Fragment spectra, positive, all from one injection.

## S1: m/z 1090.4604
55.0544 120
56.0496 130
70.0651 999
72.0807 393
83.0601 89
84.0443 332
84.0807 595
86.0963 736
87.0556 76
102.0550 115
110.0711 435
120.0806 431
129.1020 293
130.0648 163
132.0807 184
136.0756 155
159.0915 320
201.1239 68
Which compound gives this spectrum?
Small ions: 159.0915 C10H11N2+, 136.0756 C8H10NO+, 132.0807 C9H10N+, 130.0648 C9H8N+, 129.1020 C6H13N2O+, 120.0806 C8H10N+, 110.0711 C5H8N3+, 102.0550 C4H8NO2+, 87.0556 C3H7N2O+, 86.0963 C5H12N+, 84.0807 C5H10N+, 84.0443 C4H6NO+, 83.0601 C4H7N2+, 72.0807 C4H10N+, 70.0651 C4H8N+, 56.0496 C3H6N+, 55.0544 C4H7+. Possible markers: 159.0915 (tryptophan immonium), 136.0756 (tyrosine immonium), 130.0648 (indole methylene). RT 4.9 min.

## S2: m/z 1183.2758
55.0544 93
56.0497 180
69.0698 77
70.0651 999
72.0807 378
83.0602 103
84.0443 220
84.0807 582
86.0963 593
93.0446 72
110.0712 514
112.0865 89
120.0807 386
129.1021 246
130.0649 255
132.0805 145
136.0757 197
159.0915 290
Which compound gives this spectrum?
Small ions: 159.0915 C10H11N2+, 136.0757 C8H10NO+, 132.0805 C9H10N+, 130.0649 C9H8N+, 129.1021 C6H13N2O+, 120.0807 C8H10N+, 112.0865 C5H10N3+, 110.0712 C5H8N3+, 93.0446 C5H5N2+, 86.0963 C5H12N+, 84.0807 C5H10N+, 84.0443 C4H6NO+, 83.0602 C4H7N2+, 72.0807 C4H10N+, 70.0651 C4H8N+, 69.0698 C5H9+, 56.0497 C3H6N+, 55.0544 C4H7+. Possible markers: 159.0915 (tryptophan immonium), 136.0757 (tyrosine immonium), 130.0649 (indole methylene). RT 4.8 min.

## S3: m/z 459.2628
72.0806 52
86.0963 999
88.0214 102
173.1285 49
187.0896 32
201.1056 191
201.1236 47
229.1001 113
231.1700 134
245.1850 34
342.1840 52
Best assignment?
Candidate ion formulas, none certain: C21H39N4O5S+ (100% of fragment height). Top candidate: [M+H]+ of C21H38N4O5S. Under C21H39N4O5S+: main product ions: 342.1840 C16H28N3O3S+, 231.1700 C11H23N2O3+, 201.1236 C9H17N2O3+, 201.1056 C9H17N2OS+, 173.1285 C8H17N2O2+, 88.0214 C3H6NS+, 86.0963 C5H12N+, 72.0806 C4H10N+. RT 5.1 min.

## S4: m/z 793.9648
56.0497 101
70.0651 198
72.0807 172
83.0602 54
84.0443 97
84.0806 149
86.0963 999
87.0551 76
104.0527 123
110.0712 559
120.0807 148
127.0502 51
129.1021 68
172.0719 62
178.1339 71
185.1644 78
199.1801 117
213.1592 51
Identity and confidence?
Small ions: 129.1021 C6H13N2O+, 127.0502 C5H7N2O2+, 120.0807 C8H10N+, 110.0712 C5H8N3+, 87.0551 C3H7N2O+, 86.0963 C5H12N+, 84.0806 C5H10N+, 84.0443 C4H6NO+, 83.0602 C4H7N2+, 72.0807 C4H10N+, 70.0651 C4H8N+, 56.0497 C3H6N+. Possible markers: 110.0712 (histidine immonium), 86.0963 (leucine or isoleucine immonium), 70.0651 (proline immonium). RT 4.9 min.

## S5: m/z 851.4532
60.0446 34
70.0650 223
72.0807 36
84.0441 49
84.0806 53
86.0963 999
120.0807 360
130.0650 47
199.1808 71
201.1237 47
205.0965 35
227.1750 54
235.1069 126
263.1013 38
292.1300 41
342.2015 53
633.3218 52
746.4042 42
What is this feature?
Small ions: 120.0807 C8H10N+, 86.0963 C5H12N+, 84.0806 C5H10N+, 70.0650 C4H8N+. Possible markers: 120.0807 (phenylalanine immonium), 86.0963 (leucine or isoleucine immonium), 70.0650 (proline immonium). RT 4.7 min.

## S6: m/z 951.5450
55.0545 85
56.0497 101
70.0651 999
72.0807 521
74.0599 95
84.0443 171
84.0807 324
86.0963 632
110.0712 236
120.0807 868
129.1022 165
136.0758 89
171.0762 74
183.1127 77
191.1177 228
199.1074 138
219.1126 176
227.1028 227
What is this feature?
Small ions: 171.0762 C7H11N2O3+, 136.0758 C8H10NO+, 129.1022 C6H13N2O+, 120.0807 C8H10N+, 110.0712 C5H8N3+, 86.0963 C5H12N+, 84.0807 C5H10N+, 84.0443 C4H6NO+, 74.0599 C3H8NO+, 72.0807 C4H10N+, 70.0651 C4H8N+, 56.0497 C3H6N+, 55.0545 C4H7+. Possible markers: 120.0807 (phenylalanine immonium), 110.0712 (histidine immonium), 86.0963 (leucine or isoleucine immonium). RT 5.1 min.

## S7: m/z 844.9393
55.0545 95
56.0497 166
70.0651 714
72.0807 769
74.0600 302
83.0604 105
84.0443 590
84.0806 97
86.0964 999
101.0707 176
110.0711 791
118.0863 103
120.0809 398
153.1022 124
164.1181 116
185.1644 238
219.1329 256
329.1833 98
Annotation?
Small ions: 164.1181 C9H14N3+, 153.1022 C8H13N2O+, 120.0809 C8H10N+, 118.0863 C5H12NO2+, 110.0711 C5H8N3+, 101.0707 C4H9N2O+, 86.0964 C5H12N+, 84.0806 C5H10N+, 84.0443 C4H6NO+, 83.0604 C4H7N2+, 74.0600 C3H8NO+, 72.0807 C4H10N+, 70.0651 C4H8N+, 56.0497 C3H6N+, 55.0545 C4H7+. Possible markers: 120.0809 (phenylalanine immonium), 110.0711 (histidine immonium), 86.0964 (leucine or isoleucine immonium). RT 5.2 min.

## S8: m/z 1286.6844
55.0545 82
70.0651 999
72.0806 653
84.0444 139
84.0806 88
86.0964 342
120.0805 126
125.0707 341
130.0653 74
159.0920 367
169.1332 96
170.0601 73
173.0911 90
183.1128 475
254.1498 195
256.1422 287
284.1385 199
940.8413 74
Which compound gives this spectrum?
Small ions: 169.1332 C9H17N2O+, 159.0920 C10H11N2+, 130.0653 C9H8N+, 125.0707 C6H9N2O+, 120.0805 C8H10N+, 86.0964 C5H12N+, 84.0806 C5H10N+, 84.0444 C4H6NO+, 72.0806 C4H10N+, 70.0651 C4H8N+, 55.0545 C4H7+. Possible markers: 159.0920 (tryptophan immonium), 86.0964 (leucine or isoleucine immonium), 70.0651 (proline immonium). RT 5.1 min.

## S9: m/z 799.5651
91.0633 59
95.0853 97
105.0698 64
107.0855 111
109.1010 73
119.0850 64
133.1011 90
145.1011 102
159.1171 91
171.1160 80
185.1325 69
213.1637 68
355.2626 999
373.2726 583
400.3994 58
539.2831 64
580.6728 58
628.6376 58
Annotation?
Small ions: 159.1171 C12H15+, 145.1011 C11H13+, 133.1011 C10H13+, 119.0850 C9H11+, 109.1010 C8H13+, 107.0855 C8H11+, 105.0698 C8H9+, 95.0853 C7H11+. RT 6.2 min.

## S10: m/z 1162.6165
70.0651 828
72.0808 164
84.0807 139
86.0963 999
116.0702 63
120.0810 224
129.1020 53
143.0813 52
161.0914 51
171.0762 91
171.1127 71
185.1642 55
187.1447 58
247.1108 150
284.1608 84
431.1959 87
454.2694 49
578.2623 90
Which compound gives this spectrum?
Small ions: 171.1127 C8H15N2O2+, 171.0762 C7H11N2O3+, 161.0914 C6H13N2O3+, 143.0813 C6H11N2O2+, 129.1020 C6H13N2O+, 120.0810 C8H10N+, 116.0702 C5H10NO2+, 86.0963 C5H12N+, 84.0807 C5H10N+, 72.0808 C4H10N+, 70.0651 C4H8N+. Possible markers: 120.0810 (phenylalanine immonium), 86.0963 (leucine or isoleucine immonium), 70.0651 (proline immonium). RT 5.0 min.

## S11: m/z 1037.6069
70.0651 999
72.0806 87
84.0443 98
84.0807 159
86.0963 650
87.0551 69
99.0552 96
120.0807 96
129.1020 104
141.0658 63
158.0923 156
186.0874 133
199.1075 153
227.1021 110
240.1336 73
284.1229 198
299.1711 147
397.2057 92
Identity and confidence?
Small ions: 158.0923 C6H12N3O2+, 141.0658 C6H9N2O2+, 129.1020 C6H13N2O+, 120.0807 C8H10N+, 99.0552 C4H7N2O+, 87.0551 C3H7N2O+, 86.0963 C5H12N+, 84.0807 C5H10N+, 84.0443 C4H6NO+, 72.0806 C4H10N+, 70.0651 C4H8N+. Possible markers: 86.0963 (leucine or isoleucine immonium), 84.0807 (lysine or pipecolate immonium), 70.0651 (proline immonium). RT 5.0 min.

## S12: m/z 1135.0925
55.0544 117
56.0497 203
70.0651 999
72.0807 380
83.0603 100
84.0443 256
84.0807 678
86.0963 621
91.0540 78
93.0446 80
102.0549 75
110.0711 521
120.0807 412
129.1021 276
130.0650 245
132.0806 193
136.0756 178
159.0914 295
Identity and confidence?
Small ions: 159.0914 C10H11N2+, 136.0756 C8H10NO+, 132.0806 C9H10N+, 130.0650 C9H8N+, 129.1021 C6H13N2O+, 120.0807 C8H10N+, 110.0711 C5H8N3+, 102.0549 C4H8NO2+, 93.0446 C5H5N2+, 91.0540 C7H7+, 86.0963 C5H12N+, 84.0807 C5H10N+, 84.0443 C4H6NO+, 83.0603 C4H7N2+, 72.0807 C4H10N+, 70.0651 C4H8N+, 56.0497 C3H6N+, 55.0544 C4H7+. Possible markers: 159.0914 (tryptophan immonium), 136.0756 (tyrosine immonium), 130.0650 (indole methylene). RT 4.8 min.

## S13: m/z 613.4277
69.0698 45 C5H9+
70.0651 118 C4H8N+
72.0807 120 C4H10N+
86.0963 999 C5H12N+
143.1177 106 C7H15N2O+
171.1123 56 C8H15N2O2+
185.1646 62 C10H21N2O+
213.1595 65 C11H21N2O2+
284.1957 217 C14H26N3O3+
355.2708 64 C18H35N4O3+
383.2643 189 C19H35N4O4+
496.3476 42 C25H46N5O5+
What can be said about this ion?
Tentative composition C30H57N6O7+. A better scan would help confirm this. Estimated probability 0.53. RT 4.9 min.

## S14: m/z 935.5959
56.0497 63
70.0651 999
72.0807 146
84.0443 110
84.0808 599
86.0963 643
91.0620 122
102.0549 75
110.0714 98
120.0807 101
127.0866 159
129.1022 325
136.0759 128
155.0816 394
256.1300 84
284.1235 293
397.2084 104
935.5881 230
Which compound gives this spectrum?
Small ions: 155.0816 C7H11N2O2+, 136.0759 C8H10NO+, 129.1022 C6H13N2O+, 127.0866 C6H11N2O+, 120.0807 C8H10N+, 110.0714 C5H8N3+, 102.0549 C4H8NO2+, 86.0963 C5H12N+, 84.0808 C5H10N+, 84.0443 C4H6NO+, 72.0807 C4H10N+, 70.0651 C4H8N+, 56.0497 C3H6N+. Possible markers: 86.0963 (leucine or isoleucine immonium), 84.0808 (lysine or pipecolate immonium), 70.0651 (proline immonium). RT 5.3 min.

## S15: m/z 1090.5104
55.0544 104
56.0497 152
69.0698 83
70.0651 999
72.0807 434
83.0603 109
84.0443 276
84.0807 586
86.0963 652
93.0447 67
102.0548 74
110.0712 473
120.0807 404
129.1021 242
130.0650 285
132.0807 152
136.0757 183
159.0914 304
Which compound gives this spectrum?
Small ions: 159.0914 C10H11N2+, 136.0757 C8H10NO+, 132.0807 C9H10N+, 130.0650 C9H8N+, 129.1021 C6H13N2O+, 120.0807 C8H10N+, 110.0712 C5H8N3+, 102.0548 C4H8NO2+, 93.0447 C5H5N2+, 86.0963 C5H12N+, 84.0807 C5H10N+, 84.0443 C4H6NO+, 83.0603 C4H7N2+, 72.0807 C4H10N+, 70.0651 C4H8N+, 69.0698 C5H9+, 56.0497 C3H6N+, 55.0544 C4H7+. Possible markers: 159.0914 (tryptophan immonium), 136.0757 (tyrosine immonium), 130.0650 (indole methylene). RT 4.8 min.

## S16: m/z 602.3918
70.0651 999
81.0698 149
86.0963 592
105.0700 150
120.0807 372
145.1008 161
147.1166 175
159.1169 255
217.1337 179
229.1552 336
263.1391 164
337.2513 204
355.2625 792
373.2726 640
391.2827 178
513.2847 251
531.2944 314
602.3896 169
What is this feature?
Small ions: 159.1169 C12H15+, 147.1166 C11H15+, 145.1008 C11H13+, 120.0807 C8H10N+, 105.0700 C8H9+, 86.0963 C5H12N+, 81.0698 C6H9+, 70.0651 C4H8N+. Possible markers: 120.0807 (phenylalanine immonium), 86.0963 (leucine or isoleucine immonium), 70.0651 (proline immonium). RT 5.2 min.

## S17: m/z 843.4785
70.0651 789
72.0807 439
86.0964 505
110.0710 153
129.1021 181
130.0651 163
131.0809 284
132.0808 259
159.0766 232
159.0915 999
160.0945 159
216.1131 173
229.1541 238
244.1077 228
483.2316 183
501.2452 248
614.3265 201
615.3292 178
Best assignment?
Small ions: 159.0915 C10H11N2+, 159.0766 C6H11N2O3+, 132.0808 C9H10N+, 131.0809 C5H11N2O2+, 130.0651 C9H8N+, 129.1021 C6H13N2O+, 110.0710 C5H8N3+, 86.0964 C5H12N+, 72.0807 C4H10N+, 70.0651 C4H8N+. Possible markers: 159.0915 (tryptophan immonium), 130.0651 (indole methylene), 110.0710 (histidine immonium). RT 5.1 min.

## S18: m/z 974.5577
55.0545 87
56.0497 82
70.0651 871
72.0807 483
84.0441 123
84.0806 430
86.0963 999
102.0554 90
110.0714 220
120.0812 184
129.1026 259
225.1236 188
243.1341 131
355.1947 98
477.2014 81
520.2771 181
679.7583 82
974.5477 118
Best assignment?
Small ions: 129.1026 C6H13N2O+, 120.0812 C8H10N+, 110.0714 C5H8N3+, 102.0554 C4H8NO2+, 86.0963 C5H12N+, 84.0806 C5H10N+, 84.0441 C4H6NO+, 72.0807 C4H10N+, 70.0651 C4H8N+, 56.0497 C3H6N+, 55.0545 C4H7+. Possible markers: 120.0812 (phenylalanine immonium), 110.0714 (histidine immonium), 86.0963 (leucine or isoleucine immonium). RT 4.8 min.

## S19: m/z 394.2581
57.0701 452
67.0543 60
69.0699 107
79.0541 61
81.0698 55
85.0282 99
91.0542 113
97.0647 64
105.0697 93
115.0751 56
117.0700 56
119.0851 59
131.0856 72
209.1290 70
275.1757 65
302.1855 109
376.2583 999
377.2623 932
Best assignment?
Tentative composition C22H36NO5+. Much of the strong signal is not assigned to this ion. RT 6.4 min.

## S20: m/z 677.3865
70.0651 479 C4H8N+
72.0807 284 C4H10N+
84.0807 72 C5H10N+
86.0963 999 C5H12N+
120.0807 778 C8H10N+
143.1177 74 C7H15N2O+
157.0969 50 C7H13N2O2+
159.0916 52 C10H11N2+
185.1645 292 C10H21N2O+
187.1441 90 C9H19N2O2+
213.1597 180 C11H21N2O2+
215.1391 54 C10H19N2O3+
263.1377 92
270.1802 164 C13H24N3O3+
295.1281 146 C14H19N2O5+
355.2697 137 C18H35N4O3+
383.2651 73 C19H35N4O4+
677.3851 95 precursor
Which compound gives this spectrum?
C33H53N6O9+; most likely C33H52N6O9 as [M+H]+. No structure assigned. Estimated probability 0.89. RT 4.7 min.

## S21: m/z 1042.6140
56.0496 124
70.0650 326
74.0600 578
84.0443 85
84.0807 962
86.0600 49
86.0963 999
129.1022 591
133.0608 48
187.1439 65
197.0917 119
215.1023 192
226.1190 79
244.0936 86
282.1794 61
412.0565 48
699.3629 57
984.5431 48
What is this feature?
Small ions: 129.1022 C6H13N2O+, 86.0963 C5H12N+, 84.0807 C5H10N+, 84.0443 C4H6NO+, 74.0600 C3H8NO+, 70.0650 C4H8N+, 56.0496 C3H6N+. Possible markers: 86.0963 (leucine or isoleucine immonium), 84.0807 (lysine or pipecolate immonium), 70.0650 (proline immonium). RT 4.6 min.

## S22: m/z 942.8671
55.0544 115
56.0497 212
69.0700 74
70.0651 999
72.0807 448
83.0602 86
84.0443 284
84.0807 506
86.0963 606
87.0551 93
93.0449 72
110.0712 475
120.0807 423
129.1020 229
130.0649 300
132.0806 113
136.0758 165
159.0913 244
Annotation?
Small ions: 159.0913 C10H11N2+, 136.0758 C8H10NO+, 132.0806 C9H10N+, 130.0649 C9H8N+, 129.1020 C6H13N2O+, 120.0807 C8H10N+, 110.0712 C5H8N3+, 93.0449 C5H5N2+, 87.0551 C3H7N2O+, 86.0963 C5H12N+, 84.0807 C5H10N+, 84.0443 C4H6NO+, 83.0602 C4H7N2+, 72.0807 C4H10N+, 70.0651 C4H8N+, 69.0700 C5H9+, 56.0497 C3H6N+, 55.0544 C4H7+. Possible markers: 159.0913 (tryptophan immonium), 136.0758 (tyrosine immonium), 130.0649 (indole methylene). RT 4.8 min.

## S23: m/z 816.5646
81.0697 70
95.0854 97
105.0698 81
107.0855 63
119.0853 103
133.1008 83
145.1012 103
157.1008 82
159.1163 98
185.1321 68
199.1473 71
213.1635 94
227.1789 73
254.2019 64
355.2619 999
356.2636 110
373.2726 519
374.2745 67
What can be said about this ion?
Small ions: 159.1163 C12H15+, 157.1008 C12H13+, 145.1012 C11H13+, 133.1008 C10H13+, 119.0853 C9H11+, 107.0855 C8H11+, 105.0698 C8H9+, 95.0854 C7H11+, 81.0697 C6H9+. RT 6.1 min.

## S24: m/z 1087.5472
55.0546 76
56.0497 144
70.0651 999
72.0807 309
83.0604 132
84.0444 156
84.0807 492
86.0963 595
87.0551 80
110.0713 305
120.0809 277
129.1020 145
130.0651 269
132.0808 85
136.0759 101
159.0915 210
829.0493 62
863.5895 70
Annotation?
Small ions: 159.0915 C10H11N2+, 136.0759 C8H10NO+, 132.0808 C9H10N+, 130.0651 C9H8N+, 129.1020 C6H13N2O+, 120.0809 C8H10N+, 110.0713 C5H8N3+, 87.0551 C3H7N2O+, 86.0963 C5H12N+, 84.0807 C5H10N+, 84.0444 C4H6NO+, 83.0604 C4H7N2+, 72.0807 C4H10N+, 70.0651 C4H8N+, 56.0497 C3H6N+, 55.0546 C4H7+. Possible markers: 159.0915 (tryptophan immonium), 130.0651 (indole methylene), 120.0809 (phenylalanine immonium). RT 4.8 min.

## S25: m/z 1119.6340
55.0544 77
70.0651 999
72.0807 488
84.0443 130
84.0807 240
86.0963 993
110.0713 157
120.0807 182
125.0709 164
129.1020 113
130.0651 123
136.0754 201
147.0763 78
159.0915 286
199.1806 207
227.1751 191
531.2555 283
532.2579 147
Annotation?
Small ions: 159.0915 C10H11N2+, 147.0763 C5H11N2O3+, 136.0754 C8H10NO+, 130.0651 C9H8N+, 129.1020 C6H13N2O+, 125.0709 C6H9N2O+, 120.0807 C8H10N+, 110.0713 C5H8N3+, 86.0963 C5H12N+, 84.0807 C5H10N+, 84.0443 C4H6NO+, 72.0807 C4H10N+, 70.0651 C4H8N+, 55.0544 C4H7+. Possible markers: 159.0915 (tryptophan immonium), 136.0754 (tyrosine immonium), 120.0807 (phenylalanine immonium). RT 4.9 min.

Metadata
Organism or sample type: Mus musculus
Instrument: Q Exactive
Preparation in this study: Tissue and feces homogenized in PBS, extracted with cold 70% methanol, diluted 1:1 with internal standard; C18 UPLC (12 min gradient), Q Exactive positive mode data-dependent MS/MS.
Run details: material: duodenum; genotype: Baat knockout; extract: 70% methanol
Title: BAAT knockout mouse metabolome
